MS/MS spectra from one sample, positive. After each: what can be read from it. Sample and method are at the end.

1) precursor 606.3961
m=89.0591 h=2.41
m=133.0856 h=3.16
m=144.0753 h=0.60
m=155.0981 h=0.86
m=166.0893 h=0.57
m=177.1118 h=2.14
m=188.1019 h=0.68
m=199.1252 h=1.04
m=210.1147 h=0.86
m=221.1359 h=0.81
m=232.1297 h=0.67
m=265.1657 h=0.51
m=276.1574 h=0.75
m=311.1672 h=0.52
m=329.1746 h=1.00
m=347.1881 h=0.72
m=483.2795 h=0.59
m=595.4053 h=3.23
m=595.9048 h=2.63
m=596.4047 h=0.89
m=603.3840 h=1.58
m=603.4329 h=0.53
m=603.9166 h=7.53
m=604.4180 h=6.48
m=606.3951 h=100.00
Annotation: Fragments with one fitting formula: 133.0856 C6H13O3+, 89.0591 C4H9O2+. Commonly read as 133.0856 (polyethylene glycol unit), 89.0591 (polyethylene glycol unit), though other structures fit. Observed at 7.4 min.

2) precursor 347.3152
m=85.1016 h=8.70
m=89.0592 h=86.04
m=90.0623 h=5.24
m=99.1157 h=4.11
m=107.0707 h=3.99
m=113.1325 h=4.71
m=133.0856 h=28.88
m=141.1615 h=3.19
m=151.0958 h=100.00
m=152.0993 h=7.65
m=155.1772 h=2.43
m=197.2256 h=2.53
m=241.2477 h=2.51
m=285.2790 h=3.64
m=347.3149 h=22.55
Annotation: [M+H]+ of C20H42O4; probably 2-[2-(2-tetradecoxyethoxy)ethoxy]ethanol, CCCCCCCCCCCCCCOCCOCCOCCO or a near isomer. Confidence 0.73. Observed at 7.2 min.
Possible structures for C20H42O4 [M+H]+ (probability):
- 2-[2-(2-tetradecoxyethoxy)ethoxy]ethanol, CCCCCCCCCCCCCCOCCOCCOCCO: 0.73
- none of these: 0.27
Fragment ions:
- 347.3149 = C20H43O4+ (precursor)
- 151.0958 = C6H15O4+ loss of C14H28
- 113.1325 = C8H17+
- 99.1157 = C7H15+
- 85.1016 = C6H13+

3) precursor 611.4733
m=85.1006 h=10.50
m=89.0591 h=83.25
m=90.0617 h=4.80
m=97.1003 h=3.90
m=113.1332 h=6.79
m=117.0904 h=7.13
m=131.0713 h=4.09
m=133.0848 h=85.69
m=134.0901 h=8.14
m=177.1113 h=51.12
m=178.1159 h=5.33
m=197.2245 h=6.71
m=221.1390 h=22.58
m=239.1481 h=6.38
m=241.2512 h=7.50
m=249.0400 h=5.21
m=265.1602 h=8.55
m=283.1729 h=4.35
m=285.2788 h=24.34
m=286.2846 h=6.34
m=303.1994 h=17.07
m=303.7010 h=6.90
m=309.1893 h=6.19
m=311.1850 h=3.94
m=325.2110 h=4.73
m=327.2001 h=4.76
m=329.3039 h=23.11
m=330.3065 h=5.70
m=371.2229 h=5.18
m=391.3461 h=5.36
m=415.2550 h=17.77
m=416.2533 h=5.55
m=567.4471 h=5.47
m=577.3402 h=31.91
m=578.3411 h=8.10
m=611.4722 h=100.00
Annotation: [M+H]+ of C32H66O10; a weak lead is CCCCCCCCCCCCCCOCCOCCOCCOCCOCCOCCOCCOCCOCCO or something close to it. Confidence 0.51. Observed at 7.1 min.
Possible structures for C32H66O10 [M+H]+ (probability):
- CCCCCCCCCCCCCCOCCOCCOCCOCCOCCOCCOCCOCCOCCO: 0.35
- none of these: 0.65
Fragment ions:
- 611.4722 = C32H67O10+ (precursor)
- 567.4471 = C30H63O9+ loss of C2H4O
- 415.2550 = C18H39O10+ loss of C14H28
- 329.3039 = C20H41O3+
- 327.2001 = C14H31O8+
- 311.1850 = C17H27O5+
- 309.1893 = C14H29O7+
- 285.2788 = C18H37O2+
- 241.2512 = C16H33O+
- 239.1481 = C10H23O6+
- 177.1113 = C8H17O4+
- 133.0848 = C6H13O3+
- 117.0904 = C6H13O2+
- 113.1332 = C8H17+
- 97.1003 = C7H13+
- 89.0591 = C4H9O2+
- 85.1006 = C6H13+

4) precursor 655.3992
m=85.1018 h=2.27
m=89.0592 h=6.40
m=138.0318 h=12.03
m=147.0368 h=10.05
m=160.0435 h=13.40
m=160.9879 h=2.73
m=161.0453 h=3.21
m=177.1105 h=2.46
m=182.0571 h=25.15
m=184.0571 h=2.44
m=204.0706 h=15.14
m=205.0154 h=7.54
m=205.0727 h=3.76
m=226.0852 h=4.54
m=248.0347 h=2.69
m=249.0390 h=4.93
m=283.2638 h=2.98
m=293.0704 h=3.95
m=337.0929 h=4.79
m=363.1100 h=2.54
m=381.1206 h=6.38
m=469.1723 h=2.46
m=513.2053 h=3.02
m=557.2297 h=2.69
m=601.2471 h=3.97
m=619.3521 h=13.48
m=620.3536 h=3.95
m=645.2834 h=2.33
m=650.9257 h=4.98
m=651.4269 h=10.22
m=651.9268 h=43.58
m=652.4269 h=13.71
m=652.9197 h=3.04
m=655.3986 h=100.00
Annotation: Fragments with one fitting formula: 89.0592 C4H9O2+, 85.1018 C6H13+. Observed at 7.4 min.

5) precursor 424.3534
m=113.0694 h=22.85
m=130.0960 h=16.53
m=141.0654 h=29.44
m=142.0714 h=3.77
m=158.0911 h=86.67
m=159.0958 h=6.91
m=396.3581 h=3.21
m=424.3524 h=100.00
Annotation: Ion formula C24H46N3O3+; adduct and structure open. This scan alone may not settle the call. Confidence 0.93. Observed at 7.3 min.
Fragment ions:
- 424.3524 = C24H46N3O3+ (precursor)
- 158.0911 = C6H12N3O2+
- 141.0654 = C6H9N2O2+

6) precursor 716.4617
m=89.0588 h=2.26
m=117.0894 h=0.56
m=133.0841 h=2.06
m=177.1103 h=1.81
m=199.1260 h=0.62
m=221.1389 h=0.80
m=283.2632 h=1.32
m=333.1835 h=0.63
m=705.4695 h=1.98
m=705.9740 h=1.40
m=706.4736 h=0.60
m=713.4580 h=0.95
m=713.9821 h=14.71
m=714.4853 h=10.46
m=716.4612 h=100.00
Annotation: Ion formula probably C34H70NO12S+. This scan alone may not settle the call. Observed at 7.4 min.

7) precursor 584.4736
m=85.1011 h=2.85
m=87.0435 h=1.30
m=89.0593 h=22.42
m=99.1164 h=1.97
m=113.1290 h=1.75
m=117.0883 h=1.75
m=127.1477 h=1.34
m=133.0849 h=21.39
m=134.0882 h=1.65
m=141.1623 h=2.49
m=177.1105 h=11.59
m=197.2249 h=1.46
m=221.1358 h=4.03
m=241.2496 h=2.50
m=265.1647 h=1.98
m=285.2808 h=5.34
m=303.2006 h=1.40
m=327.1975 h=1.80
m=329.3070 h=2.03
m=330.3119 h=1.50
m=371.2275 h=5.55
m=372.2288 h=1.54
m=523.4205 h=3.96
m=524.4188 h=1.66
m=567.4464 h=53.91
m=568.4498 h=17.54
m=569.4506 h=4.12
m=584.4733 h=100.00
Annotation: [M+NH4]+ of C30H62O9; a weak lead is CCCCCCCCCCCCCCOCCOCCOCCOCCOCCOCCOCCOCCO or something close to it. This scan alone may not settle the call. Confidence 0.62. Observed at 7.1 min.
Possible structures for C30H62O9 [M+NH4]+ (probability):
- CCCCCCCCCCCCCCOCCOCCOCCOCCOCCOCCOCCOCCO: 0.62
- none of these: 0.38
Fragment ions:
- 584.4733 = C30H66NO9+ (precursor)
- 567.4464 = C30H63O9+ loss of NH3
- 523.4205 = C28H59O8+ loss of C2H7NO
- 371.2275 = C16H35O9+
- 133.0849 = C6H13O3+
- 89.0593 = C4H9O2+
- 85.1011 = C6H13+

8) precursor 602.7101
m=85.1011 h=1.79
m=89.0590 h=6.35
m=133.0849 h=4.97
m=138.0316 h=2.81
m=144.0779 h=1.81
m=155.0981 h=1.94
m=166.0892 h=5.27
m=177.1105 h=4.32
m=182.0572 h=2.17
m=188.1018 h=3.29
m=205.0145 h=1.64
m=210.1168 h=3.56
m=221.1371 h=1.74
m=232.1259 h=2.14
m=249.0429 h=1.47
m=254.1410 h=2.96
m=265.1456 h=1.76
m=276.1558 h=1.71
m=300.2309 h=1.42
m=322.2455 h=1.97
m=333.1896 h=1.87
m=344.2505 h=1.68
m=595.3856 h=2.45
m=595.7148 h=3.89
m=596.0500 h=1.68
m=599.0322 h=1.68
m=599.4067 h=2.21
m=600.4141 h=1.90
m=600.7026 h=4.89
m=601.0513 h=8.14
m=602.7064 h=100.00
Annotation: Fragments with one fitting formula: 89.0590 C4H9O2+, 85.1011 C6H13+. Commonly read as 89.0590 (polyethylene glycol unit), though other structures fit. Observed at 7.2 min.

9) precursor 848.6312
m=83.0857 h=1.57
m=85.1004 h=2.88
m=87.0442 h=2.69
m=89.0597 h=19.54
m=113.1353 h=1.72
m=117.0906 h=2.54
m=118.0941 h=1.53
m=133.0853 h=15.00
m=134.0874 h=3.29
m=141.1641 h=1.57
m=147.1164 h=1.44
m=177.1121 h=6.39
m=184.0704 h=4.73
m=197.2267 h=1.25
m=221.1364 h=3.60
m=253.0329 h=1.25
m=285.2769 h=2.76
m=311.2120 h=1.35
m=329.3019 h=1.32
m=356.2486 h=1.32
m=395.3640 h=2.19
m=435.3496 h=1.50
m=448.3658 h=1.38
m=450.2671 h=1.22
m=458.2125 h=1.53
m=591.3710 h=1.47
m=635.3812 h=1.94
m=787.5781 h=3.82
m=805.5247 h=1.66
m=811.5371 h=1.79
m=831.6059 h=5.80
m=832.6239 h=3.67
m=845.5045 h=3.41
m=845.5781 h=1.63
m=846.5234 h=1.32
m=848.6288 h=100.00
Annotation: Ion C42H90NO15+, likely [M+NH4]+ of C42H86O15; structure open. Class: Organooxygen compounds. Confidence 0.77. Observed at 7.0 min.
Possible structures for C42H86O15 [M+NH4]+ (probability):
- CCCCCCCCCCCCCCOCCOCCOCCOCCOCCOCCOCCOCCOCCOCCOCCOCCOCCOCCO: 0.38
- none of these: 0.62
Fragment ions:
- 848.6288 = C42H90NO15+ (precursor)
- 831.6059 = C42H87O15+ loss of NH3
- 787.5781 = C40H83O14+ loss of C2H7NO
- 635.3812 = C28H59O15+
- 450.2671 = C21H40NO9+
- 285.2769 = C18H37O2+
- 253.0329 = C11H9O7+
- 197.2267 = C14H29+
- 177.1121 = C8H17O4+
- 147.1164 = C11H15+
- 141.1641 = C10H21+
- 133.0853 = C6H13O3+
- 117.0906 = C6H13O2+
- 89.0597 = C4H9O2+
- 87.0442 = C4H7O2+
- 85.1004 = C6H13+
- 83.0857 = C6H11+

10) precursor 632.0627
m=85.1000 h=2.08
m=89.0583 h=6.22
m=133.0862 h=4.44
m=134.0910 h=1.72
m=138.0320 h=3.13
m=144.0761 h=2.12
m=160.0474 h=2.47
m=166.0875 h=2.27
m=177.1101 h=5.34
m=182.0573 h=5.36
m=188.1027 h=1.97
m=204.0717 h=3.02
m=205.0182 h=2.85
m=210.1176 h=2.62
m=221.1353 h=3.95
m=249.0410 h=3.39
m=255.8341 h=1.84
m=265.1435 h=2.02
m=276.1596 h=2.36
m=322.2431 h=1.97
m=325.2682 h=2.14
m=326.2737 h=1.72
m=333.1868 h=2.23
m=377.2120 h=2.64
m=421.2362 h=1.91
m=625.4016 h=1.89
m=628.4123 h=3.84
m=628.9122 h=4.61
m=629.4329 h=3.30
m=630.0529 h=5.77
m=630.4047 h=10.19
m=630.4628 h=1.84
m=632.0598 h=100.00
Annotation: Fragments with one fitting formula: 144.0761 C5H10N3O2+, 133.0862 C6H13O3+. Commonly read as 133.0862 (polyethylene glycol unit), though other structures fit. Observed at 7.2 min.

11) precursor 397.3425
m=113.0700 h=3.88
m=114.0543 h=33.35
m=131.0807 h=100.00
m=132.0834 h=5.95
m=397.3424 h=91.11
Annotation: Ion C23H45N2O3+, likely [M+H]+ of C23H44N2O3; structure open. Confidence 0.79. Observed at 7.4 min.
Possible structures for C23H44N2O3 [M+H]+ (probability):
- CCCCCCCCCCCCCCCCCC(=O)NCCN1CCOC1=O (in silico): 0.16
- none of these: 0.84
Fragment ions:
- 397.3424 = C23H45N2O3+ (precursor)
- 131.0807 = C5H11N2O2+
- 114.0543 = C5H8NO2+

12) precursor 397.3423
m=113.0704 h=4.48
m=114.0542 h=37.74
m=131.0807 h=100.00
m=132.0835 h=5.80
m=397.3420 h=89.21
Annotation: Ion C23H45N2O3+, likely [M+H]+ of C23H44N2O3; structure open. Confidence 0.79. Observed at 7.3 min.
Possible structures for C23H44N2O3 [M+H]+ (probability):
- CCCCCCCCCCCCCCCCCC(=O)NCCN1CCOC1=O (in silico): 0.16
- none of these: 0.84
Fragment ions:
- 397.3420 = C23H45N2O3+ (precursor)
- 131.0807 = C5H11N2O2+
- 114.0542 = C5H8NO2+
- 113.0704 = C5H9N2O+

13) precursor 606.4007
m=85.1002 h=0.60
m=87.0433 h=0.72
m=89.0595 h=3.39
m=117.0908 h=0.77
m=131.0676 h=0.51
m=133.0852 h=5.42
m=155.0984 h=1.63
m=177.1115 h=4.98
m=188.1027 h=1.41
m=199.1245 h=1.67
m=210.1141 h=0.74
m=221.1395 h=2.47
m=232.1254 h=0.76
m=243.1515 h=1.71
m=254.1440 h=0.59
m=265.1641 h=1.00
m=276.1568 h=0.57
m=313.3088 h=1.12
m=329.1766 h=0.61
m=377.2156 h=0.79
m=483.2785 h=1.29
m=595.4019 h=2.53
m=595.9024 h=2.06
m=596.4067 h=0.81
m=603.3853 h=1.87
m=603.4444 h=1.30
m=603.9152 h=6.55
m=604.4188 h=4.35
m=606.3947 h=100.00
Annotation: Fragments with one fitting formula: 117.0908 C6H13O2+, 89.0595 C4H9O2+, 87.0433 C4H7O2+. Commonly read as 89.0595 (polyethylene glycol unit), though other structures fit. Observed at 7.4 min.

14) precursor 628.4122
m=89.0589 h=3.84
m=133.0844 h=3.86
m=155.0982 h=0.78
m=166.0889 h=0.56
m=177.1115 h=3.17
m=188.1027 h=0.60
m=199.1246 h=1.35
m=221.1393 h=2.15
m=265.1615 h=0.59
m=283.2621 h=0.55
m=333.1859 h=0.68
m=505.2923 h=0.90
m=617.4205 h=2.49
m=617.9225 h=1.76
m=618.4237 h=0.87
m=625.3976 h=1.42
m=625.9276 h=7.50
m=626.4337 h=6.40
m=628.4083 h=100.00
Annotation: Ion formula probably C30H62NO10S+. This scan alone may not settle the call. Observed at 7.4 min.

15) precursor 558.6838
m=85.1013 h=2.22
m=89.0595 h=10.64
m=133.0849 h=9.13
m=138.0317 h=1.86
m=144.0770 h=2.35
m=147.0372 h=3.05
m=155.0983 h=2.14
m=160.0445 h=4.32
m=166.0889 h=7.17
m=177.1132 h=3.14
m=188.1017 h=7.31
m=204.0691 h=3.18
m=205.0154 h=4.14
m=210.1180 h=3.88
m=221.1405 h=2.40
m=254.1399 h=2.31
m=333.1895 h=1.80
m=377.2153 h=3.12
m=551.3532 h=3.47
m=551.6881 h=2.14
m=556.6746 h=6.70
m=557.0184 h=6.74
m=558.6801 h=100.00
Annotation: Fragments with one fitting formula: 89.0595 C4H9O2+, 85.1013 C6H13+. Commonly read as 89.0595 (polyethylene glycol unit), though other structures fit. Observed at 7.3 min.
